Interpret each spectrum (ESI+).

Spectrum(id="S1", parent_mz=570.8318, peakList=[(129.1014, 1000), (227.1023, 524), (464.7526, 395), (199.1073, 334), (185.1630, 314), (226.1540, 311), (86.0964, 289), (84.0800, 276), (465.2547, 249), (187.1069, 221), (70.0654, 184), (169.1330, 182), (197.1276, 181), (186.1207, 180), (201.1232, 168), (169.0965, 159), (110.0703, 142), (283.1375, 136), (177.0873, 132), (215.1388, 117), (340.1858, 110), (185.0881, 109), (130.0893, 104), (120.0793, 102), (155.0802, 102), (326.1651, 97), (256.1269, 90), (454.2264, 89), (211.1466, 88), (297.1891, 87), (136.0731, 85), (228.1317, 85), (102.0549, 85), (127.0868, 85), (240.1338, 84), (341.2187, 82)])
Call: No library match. No formula scored well. Fragments with one fitting formula: 127.0868 C6H11N2O+, 102.0549 C4H8NO2+, 86.0964 C5H12N+, 70.0654 C4H8N+. Commonly read as 86.0964 (leucine or isoleucine immonium), 70.0654 (proline immonium), though other structures fit. RT = 230 s

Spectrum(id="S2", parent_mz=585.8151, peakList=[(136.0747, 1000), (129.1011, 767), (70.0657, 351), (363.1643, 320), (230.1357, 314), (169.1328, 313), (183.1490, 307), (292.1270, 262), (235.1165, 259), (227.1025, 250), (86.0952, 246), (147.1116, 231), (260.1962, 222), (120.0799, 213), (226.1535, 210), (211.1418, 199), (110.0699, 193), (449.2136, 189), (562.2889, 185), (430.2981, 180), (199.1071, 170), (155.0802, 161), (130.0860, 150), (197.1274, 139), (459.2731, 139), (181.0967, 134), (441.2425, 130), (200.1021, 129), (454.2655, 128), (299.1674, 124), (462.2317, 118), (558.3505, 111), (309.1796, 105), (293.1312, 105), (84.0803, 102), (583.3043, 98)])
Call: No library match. No formula scored well. Fragments with one fitting formula: 130.0860 C6H12NO2+, 84.0803 C5H10N+, 70.0657 C4H8N+. Commonly read as 70.0657 (proline immonium), though other structures fit. RT = 231 s

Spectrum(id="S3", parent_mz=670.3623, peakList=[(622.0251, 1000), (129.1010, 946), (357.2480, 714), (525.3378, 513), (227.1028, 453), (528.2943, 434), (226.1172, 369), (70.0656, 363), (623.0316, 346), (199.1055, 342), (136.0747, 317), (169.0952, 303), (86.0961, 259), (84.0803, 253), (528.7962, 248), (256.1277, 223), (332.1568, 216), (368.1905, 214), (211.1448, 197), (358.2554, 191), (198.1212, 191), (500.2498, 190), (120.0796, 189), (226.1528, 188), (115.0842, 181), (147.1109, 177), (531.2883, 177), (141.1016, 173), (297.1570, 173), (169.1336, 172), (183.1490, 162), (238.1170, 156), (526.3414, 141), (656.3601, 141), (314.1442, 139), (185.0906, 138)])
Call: The ion is C28H57NNaO15+. Another ion of the same compound would help confirm this. RT = 232 s

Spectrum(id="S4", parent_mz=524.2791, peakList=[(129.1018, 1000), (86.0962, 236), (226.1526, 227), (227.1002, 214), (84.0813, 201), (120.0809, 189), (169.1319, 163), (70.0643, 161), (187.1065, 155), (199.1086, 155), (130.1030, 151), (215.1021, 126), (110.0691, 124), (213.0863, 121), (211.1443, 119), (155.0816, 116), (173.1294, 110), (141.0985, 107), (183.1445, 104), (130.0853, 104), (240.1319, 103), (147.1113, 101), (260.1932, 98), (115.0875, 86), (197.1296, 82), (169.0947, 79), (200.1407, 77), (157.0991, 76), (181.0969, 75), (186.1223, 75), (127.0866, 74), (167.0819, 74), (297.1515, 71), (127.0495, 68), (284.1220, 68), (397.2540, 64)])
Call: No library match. No formula scored well. Fragments with one fitting formula: 167.0819 C8H11N2O2+, 155.0816 C7H11N2O2+, 129.1018 C6H13N2O+, 127.0866 C6H11N2O+, 120.0809 C8H10N+, 86.0962 C5H12N+, 84.0813 C5H10N+. Commonly read as 120.0809 (phenylalanine immonium), 86.0962 (leucine or isoleucine immonium), 84.0813 (lysine or pipecolate immonium), though other structures fit. RT = 232 s

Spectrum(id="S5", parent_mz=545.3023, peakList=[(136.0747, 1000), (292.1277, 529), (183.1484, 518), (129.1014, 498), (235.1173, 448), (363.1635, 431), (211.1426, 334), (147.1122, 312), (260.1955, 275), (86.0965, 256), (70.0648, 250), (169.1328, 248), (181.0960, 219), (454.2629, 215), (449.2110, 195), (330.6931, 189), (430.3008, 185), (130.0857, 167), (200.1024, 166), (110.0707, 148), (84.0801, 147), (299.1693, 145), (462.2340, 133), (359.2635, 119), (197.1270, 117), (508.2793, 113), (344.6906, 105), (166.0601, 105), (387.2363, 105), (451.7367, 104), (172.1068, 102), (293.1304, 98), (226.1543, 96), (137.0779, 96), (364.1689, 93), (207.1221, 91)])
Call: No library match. No formula scored well. Fragments with one fitting formula: 147.1122 C6H15N2O2+, 110.0707 C5H8N3+, 86.0965 C5H12N+, 84.0801 C5H10N+, 70.0648 C4H8N+. Commonly read as 86.0965 (leucine or isoleucine immonium), 70.0648 (proline immonium), though other structures fit. RT = 233 s

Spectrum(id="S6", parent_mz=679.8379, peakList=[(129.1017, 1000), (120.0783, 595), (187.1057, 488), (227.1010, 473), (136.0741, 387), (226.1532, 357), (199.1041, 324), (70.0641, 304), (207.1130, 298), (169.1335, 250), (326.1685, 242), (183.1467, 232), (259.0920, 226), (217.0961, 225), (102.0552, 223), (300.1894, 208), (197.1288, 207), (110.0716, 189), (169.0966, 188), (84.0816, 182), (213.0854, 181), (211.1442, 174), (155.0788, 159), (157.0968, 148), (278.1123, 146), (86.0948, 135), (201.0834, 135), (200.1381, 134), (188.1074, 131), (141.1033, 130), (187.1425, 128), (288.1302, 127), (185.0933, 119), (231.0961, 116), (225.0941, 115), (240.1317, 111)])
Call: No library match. No formula scored well. Fragments with one fitting formula: 169.1335 C9H17N2O+, 157.0968 C7H13N2O2+, 110.0716 C5H8N3+, 102.0552 C4H8NO2+. Commonly read as 110.0716 (histidine immonium), though other structures fit. RT = 233 s

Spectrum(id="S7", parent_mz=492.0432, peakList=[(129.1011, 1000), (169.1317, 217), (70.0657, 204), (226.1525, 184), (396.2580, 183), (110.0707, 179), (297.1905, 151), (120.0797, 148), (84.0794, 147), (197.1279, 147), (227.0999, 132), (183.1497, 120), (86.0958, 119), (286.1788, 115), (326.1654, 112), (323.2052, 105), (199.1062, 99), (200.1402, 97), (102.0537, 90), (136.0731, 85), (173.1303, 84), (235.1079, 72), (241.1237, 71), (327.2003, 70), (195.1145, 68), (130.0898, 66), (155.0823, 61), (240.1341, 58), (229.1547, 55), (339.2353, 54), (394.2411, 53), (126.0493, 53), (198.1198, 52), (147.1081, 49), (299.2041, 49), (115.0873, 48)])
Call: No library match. No formula scored well. Fragments with one fitting formula: 110.0707 C5H8N3+, 86.0958 C5H12N+, 70.0657 C4H8N+. Commonly read as 110.0707 (histidine immonium), 70.0657 (proline immonium), though other structures fit. RT = 234 s

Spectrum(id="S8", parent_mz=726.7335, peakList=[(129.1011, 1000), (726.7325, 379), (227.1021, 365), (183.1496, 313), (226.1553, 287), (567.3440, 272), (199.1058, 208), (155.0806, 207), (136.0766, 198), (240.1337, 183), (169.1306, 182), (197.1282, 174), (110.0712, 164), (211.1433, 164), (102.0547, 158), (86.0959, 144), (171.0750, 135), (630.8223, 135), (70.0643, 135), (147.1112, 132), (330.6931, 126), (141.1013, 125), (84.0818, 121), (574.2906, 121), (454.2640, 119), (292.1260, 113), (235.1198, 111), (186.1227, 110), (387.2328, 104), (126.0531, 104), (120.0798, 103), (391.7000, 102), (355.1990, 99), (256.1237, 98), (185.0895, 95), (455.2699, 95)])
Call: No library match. No formula scored well. Fragments with one fitting formula: 110.0712 C5H8N3+, 102.0547 C4H8NO2+, 86.0959 C5H12N+. Commonly read as 110.0712 (histidine immonium), though other structures fit. RT = 235 s

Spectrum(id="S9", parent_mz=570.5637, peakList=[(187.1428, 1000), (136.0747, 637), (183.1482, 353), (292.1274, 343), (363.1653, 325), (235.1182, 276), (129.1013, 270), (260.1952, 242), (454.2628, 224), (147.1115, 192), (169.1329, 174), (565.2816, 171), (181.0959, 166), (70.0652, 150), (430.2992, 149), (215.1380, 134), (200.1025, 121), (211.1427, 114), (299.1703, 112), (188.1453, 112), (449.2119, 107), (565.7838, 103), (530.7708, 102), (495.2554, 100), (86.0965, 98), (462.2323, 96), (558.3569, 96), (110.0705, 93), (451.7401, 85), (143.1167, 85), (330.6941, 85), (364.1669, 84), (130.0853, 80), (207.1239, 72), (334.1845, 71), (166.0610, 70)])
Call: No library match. No formula scored well. Fragments with one fitting formula: 86.0965 C5H12N+, 70.0652 C4H8N+. Commonly read as 70.0652 (proline immonium), though other structures fit. RT = 235 s

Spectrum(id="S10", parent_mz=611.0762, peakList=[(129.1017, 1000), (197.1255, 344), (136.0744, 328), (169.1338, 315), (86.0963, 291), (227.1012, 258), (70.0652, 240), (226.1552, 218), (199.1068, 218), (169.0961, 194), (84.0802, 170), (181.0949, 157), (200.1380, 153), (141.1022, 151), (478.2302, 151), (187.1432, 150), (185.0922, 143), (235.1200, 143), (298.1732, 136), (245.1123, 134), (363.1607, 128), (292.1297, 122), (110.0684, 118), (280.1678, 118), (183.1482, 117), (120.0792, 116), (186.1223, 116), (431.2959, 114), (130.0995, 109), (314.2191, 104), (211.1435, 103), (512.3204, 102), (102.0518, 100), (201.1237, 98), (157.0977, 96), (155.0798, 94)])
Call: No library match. No formula scored well. Fragments with one fitting formula: 169.1338 C9H17N2O+, 157.0977 C7H13N2O2+, 141.1022 C7H13N2O+, 86.0963 C5H12N+, 84.0802 C5H10N+, 70.0652 C4H8N+. Commonly read as 86.0963 (leucine or isoleucine immonium), 84.0802 (lysine or pipecolate immonium), 70.0652 (proline immonium), though other structures fit. RT = 235 s

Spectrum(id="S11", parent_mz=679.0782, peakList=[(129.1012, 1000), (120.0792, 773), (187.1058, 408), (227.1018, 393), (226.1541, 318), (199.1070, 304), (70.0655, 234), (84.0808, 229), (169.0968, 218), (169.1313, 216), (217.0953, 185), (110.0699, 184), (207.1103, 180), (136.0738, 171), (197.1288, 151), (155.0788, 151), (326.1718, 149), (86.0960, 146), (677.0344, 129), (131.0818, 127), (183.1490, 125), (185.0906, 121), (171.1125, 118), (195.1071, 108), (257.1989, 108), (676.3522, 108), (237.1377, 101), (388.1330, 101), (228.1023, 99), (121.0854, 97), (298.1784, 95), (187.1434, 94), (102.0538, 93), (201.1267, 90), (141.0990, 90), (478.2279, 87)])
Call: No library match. No formula scored well. Fragments with one fitting formula: 171.1125 C8H15N2O2+, 131.0818 C5H11N2O2+, 86.0960 C5H12N+, 84.0808 C5H10N+, 70.0655 C4H8N+. Commonly read as 84.0808 (lysine or pipecolate immonium), 70.0655 (proline immonium), though other structures fit. RT = 235 s

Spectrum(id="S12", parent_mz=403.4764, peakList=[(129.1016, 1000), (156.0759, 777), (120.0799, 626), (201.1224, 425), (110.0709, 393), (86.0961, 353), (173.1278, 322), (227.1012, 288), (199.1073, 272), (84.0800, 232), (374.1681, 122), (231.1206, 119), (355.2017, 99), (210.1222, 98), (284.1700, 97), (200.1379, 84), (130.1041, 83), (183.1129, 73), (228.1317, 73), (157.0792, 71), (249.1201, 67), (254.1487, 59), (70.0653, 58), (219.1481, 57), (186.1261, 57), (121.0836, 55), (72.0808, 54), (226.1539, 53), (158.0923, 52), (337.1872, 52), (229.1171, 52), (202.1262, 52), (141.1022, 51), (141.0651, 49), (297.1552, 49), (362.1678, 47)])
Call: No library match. No formula scored well. Fragments with one fitting formula: 158.0923 C6H12N3O2+, 141.1022 C7H13N2O+, 110.0709 C5H8N3+, 86.0961 C5H12N+, 72.0808 C4H10N+, 70.0653 C4H8N+. Commonly read as 110.0709 (histidine immonium), 86.0961 (leucine or isoleucine immonium), though other structures fit. RT = 236 s

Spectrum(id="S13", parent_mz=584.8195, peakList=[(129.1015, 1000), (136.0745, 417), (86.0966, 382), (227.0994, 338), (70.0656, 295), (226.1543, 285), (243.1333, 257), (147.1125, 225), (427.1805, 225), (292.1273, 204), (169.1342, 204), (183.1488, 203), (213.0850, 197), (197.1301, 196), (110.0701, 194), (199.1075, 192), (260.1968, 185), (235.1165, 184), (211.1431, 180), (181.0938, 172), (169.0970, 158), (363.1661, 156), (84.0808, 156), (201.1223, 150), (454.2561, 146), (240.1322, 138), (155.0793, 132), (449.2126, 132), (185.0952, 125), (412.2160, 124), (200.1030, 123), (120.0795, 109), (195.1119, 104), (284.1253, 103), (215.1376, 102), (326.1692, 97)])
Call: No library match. No formula scored well. Fragments with one fitting formula: 169.1342 C9H17N2O+, 169.0970 C8H13N2O2+, 147.1125 C6H15N2O2+, 86.0966 C5H12N+, 84.0808 C5H10N+, 70.0656 C4H8N+. Commonly read as 86.0966 (leucine or isoleucine immonium), 84.0808 (lysine or pipecolate immonium), 70.0656 (proline immonium), though other structures fit. RT = 237 s

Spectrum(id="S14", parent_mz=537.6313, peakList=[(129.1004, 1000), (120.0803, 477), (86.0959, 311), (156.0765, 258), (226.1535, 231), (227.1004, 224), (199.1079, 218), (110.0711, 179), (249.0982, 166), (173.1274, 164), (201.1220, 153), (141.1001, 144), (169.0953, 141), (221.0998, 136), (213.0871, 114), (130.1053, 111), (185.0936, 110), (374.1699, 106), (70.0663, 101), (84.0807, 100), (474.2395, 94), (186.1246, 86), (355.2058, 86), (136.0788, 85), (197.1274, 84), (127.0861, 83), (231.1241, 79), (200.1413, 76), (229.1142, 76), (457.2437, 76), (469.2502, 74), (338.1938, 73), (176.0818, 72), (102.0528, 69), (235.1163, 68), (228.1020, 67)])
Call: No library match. No formula scored well. Fragments with one fitting formula: 156.0765 C6H10N3O2+, 120.0803 C8H10N+, 110.0711 C5H8N3+, 86.0959 C5H12N+, 84.0807 C5H10N+. Commonly read as 120.0803 (phenylalanine immonium), 110.0711 (histidine immonium), 86.0959 (leucine or isoleucine immonium), though other structures fit. RT = 238 s

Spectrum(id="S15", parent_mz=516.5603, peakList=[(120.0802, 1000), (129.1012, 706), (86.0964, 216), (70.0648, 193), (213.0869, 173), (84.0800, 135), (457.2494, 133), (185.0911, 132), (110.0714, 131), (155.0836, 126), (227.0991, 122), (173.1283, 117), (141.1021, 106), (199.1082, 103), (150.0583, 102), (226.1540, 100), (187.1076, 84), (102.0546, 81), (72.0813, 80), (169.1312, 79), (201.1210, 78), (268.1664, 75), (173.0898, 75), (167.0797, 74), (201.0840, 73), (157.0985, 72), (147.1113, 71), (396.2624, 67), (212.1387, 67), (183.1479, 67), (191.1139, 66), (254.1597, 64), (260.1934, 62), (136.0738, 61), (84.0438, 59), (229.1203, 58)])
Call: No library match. No formula scored well. Fragments with one fitting formula: 173.1283 C8H17N2O2+, 141.1021 C7H13N2O+, 120.0802 C8H10N+, 110.0714 C5H8N3+, 102.0546 C4H8NO2+, 86.0964 C5H12N+, 84.0438 C4H6NO+, 72.0813 C4H10N+, 70.0648 C4H8N+. Commonly read as 120.0802 (phenylalanine immonium), 86.0964 (leucine or isoleucine immonium), 70.0648 (proline immonium), though other structures fit. RT = 238 s

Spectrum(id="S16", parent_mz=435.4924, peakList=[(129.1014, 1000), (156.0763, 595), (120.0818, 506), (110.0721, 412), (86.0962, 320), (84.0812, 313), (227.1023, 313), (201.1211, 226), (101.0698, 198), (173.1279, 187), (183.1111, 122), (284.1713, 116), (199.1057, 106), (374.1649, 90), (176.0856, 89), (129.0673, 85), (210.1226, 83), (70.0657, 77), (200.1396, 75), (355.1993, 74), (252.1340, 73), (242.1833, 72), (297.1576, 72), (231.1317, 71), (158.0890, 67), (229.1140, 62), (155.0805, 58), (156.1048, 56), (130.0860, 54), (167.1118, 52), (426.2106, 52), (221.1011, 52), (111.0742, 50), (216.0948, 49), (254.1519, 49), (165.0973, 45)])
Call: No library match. No formula scored well. Fragments with one fitting formula: 156.0763 C6H10N3O2+, 130.0860 C6H12NO2+, 86.0962 C5H12N+, 84.0812 C5H10N+, 70.0657 C4H8N+. Commonly read as 86.0962 (leucine or isoleucine immonium), 84.0812 (lysine or pipecolate immonium), though other structures fit. RT = 239 s

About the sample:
Source given for the study: food metagenome
Instrument: maXis
Preparation in this study: Standard ethanol extraction; C18 reversed-phase UHPLC; Bruker maXis Impact Q-TOF, positive polarity data-dependent MS/MS.
Method: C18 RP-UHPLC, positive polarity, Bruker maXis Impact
Material: duck (breast) raw
Extract: ethanol
Treatment: raw
Project: GFOP - Food - Plate5 meat
Keywords: Global FoodOmics, food, metabolome, meat, raw, microbiome
